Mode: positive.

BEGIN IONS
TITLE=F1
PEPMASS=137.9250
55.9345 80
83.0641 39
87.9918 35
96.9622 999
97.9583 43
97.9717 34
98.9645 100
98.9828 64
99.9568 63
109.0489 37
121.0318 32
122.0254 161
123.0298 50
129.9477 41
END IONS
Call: Likely inorganic or metal-containing ion. Estimated probability 0.65. Observed at 0.7 min.

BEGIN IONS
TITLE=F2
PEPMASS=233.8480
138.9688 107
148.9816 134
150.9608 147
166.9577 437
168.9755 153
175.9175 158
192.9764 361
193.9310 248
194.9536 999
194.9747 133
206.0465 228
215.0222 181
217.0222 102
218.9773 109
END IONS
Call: Likely inorganic or metal-containing ion. Estimated probability 0.65. Observed at 0.7 min.

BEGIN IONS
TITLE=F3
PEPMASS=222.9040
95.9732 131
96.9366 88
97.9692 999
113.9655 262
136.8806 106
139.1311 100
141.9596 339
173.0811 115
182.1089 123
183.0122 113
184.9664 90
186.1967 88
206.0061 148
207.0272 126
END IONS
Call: Likely inorganic or metal-containing ion. A better scan would help confirm this. Estimated probability 0.78. Observed at 0.7 min.

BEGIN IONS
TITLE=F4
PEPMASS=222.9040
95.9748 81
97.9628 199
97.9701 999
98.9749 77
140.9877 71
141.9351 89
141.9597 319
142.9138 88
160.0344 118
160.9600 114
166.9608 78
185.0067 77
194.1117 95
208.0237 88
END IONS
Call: Likely inorganic or metal-containing ion. Estimated probability 0.65. Observed at 0.7 min.

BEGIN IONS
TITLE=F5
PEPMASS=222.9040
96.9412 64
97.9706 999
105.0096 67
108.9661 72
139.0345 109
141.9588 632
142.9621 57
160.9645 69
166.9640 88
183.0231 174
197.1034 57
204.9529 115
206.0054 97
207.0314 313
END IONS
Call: Likely inorganic or metal-containing ion. A better scan would help confirm this. Estimated probability 0.78. Observed at 0.7 min.

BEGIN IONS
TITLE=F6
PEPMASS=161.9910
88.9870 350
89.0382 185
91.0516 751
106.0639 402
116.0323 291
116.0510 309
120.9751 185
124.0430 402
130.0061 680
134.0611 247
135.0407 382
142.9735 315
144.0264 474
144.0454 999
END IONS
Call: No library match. No formula scored well. Observed at 0.8 min.

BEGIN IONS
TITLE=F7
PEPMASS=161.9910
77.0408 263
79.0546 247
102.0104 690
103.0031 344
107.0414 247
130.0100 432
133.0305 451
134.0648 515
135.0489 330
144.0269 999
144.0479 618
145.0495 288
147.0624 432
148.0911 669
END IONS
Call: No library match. No formula scored well. Observed at 0.8 min.

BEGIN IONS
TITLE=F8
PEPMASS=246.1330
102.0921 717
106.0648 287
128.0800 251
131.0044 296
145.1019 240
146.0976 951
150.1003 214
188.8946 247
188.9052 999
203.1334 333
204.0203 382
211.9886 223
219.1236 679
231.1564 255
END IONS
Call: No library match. No formula scored well. Small ions: 145.1019 C11H13+, 102.0921 C5H12NO+. Observed at 0.8 min.

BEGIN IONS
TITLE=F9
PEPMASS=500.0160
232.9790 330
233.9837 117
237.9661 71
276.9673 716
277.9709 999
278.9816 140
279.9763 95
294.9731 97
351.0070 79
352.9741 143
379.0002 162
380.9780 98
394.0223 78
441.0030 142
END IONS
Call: Likely inorganic or metal-containing ion. Estimated probability 0.80. Observed at 0.8 min.

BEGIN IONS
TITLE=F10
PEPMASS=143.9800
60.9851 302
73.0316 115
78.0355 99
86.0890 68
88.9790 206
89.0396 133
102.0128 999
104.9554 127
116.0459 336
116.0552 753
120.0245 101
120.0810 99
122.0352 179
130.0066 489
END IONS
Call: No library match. No formula scored well. Observed at 0.8 min.

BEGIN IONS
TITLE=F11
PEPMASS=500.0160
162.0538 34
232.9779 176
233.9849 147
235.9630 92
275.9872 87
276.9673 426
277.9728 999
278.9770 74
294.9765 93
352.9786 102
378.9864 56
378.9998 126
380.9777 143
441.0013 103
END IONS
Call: Likely inorganic or metal-containing ion. Estimated probability 0.80. Observed at 0.8 min.

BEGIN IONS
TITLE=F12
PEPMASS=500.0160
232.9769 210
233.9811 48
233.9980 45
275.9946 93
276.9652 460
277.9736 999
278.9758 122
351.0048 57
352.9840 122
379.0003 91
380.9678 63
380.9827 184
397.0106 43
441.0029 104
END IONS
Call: Likely inorganic or metal-containing ion. Estimated probability 0.80. Observed at 0.8 min.

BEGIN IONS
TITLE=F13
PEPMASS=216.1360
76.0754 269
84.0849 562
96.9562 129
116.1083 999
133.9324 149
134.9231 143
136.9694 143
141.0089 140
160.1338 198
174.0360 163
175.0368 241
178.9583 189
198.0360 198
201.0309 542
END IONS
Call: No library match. No formula scored well. Small ions: 160.1338 C8H18NO2+, 76.0754 C3H10NO+. Observed at 0.9 min.

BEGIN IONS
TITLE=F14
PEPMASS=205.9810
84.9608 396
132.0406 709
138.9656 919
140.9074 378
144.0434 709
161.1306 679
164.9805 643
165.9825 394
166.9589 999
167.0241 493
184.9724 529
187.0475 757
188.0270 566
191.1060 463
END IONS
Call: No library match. No formula scored well. Observed at 0.9 min.

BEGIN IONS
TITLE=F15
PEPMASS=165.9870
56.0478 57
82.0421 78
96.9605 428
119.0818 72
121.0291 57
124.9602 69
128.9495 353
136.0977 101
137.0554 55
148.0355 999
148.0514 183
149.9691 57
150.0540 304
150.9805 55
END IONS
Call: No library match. No formula scored well. Observed at 0.9 min.

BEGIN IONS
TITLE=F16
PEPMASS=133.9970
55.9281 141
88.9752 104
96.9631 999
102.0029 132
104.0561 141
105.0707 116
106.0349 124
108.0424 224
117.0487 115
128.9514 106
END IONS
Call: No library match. No formula scored well. Mass differences fit CH3NO to 88.9752. Observed at 0.9 min.

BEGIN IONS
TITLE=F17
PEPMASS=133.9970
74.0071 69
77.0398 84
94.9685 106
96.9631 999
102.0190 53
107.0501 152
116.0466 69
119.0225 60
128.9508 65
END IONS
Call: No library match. No formula scored well. Observed at 0.9 min.

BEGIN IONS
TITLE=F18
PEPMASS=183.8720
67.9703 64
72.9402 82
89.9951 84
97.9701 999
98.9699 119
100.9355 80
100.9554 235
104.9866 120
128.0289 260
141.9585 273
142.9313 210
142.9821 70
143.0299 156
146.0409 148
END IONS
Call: Likely inorganic or metal-containing ion. A better scan would help confirm this. Estimated probability 0.74. Observed at 1.0 min.

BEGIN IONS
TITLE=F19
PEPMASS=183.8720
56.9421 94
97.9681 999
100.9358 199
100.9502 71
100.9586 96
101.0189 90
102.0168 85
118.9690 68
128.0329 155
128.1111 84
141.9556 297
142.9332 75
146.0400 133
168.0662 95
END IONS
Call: Likely inorganic or metal-containing ion. A better scan would help confirm this. Estimated probability 0.76. Observed at 1.0 min.

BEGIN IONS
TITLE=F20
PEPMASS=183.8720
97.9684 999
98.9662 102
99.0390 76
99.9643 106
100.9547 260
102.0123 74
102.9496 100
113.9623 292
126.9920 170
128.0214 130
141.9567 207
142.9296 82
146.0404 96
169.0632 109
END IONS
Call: Likely inorganic or metal-containing ion. A better scan would help confirm this. Estimated probability 0.76. Observed at 1.0 min.

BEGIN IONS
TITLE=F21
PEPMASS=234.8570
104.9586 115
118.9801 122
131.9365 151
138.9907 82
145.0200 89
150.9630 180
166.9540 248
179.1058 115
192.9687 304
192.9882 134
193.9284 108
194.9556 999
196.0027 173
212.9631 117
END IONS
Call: Likely inorganic or metal-containing ion. Estimated probability 0.65. Observed at 1.0 min.

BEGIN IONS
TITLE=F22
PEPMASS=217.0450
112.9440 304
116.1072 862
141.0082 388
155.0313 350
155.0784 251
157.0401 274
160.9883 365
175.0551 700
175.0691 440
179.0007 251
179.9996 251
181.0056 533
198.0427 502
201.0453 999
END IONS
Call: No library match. No formula scored well. Observed at 1.1 min.

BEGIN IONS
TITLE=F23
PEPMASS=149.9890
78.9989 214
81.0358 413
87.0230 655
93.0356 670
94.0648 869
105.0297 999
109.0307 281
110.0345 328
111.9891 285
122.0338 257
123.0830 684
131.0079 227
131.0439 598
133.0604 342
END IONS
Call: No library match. No formula scored well. Observed at 1.2 min.

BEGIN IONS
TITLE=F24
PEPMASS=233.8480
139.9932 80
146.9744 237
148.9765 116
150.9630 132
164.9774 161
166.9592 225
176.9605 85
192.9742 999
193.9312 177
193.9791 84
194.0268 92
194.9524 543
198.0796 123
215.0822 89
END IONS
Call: Likely inorganic or metal-containing ion. Estimated probability 0.65. Observed at 1.2 min.

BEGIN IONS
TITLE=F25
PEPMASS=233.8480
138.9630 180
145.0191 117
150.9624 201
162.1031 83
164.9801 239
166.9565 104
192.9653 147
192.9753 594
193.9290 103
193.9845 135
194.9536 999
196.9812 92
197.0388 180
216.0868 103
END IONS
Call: Likely inorganic or metal-containing ion. Estimated probability 0.65. Observed at 1.2 min.

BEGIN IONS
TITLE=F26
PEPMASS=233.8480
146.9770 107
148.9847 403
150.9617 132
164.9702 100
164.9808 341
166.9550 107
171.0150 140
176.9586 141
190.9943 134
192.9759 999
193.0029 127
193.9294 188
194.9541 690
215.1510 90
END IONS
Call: Ion formula probably C4BrCl2NNa+. A better scan would help confirm this. Much of the strong signal is not assigned to this ion. Observed at 1.2 min.

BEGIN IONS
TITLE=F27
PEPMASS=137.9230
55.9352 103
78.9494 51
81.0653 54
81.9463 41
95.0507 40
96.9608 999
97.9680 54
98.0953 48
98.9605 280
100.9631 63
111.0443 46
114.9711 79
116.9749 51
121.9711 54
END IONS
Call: Likely inorganic or metal-containing ion. Estimated probability 0.65. Observed at 1.2 min.

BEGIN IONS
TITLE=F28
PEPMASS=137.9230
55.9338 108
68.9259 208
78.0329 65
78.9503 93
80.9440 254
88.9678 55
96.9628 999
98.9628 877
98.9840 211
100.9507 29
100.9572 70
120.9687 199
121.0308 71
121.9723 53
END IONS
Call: Likely inorganic or metal-containing ion. Estimated probability 0.80. Observed at 1.2 min.

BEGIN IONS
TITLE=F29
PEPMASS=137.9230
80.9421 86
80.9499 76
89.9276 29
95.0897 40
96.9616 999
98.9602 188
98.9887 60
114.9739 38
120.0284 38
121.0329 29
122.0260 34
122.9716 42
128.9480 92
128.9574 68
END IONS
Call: Likely inorganic or metal-containing ion. Estimated probability 0.80. Observed at 1.3 min.

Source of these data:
Sample origin: Lecanicillium psalliotae
Instrument: Xevo TQ MS
Study design: Pure cultures of the hyperparasitic fungus Lecanicillium psalliotae were grown on different solid substrates (oats, brown rice, white rice, coffee) to compare their metabolite profiles. Runs include blanks and a pooled QC.
Sample: medium: brown rice; strain: H35
Data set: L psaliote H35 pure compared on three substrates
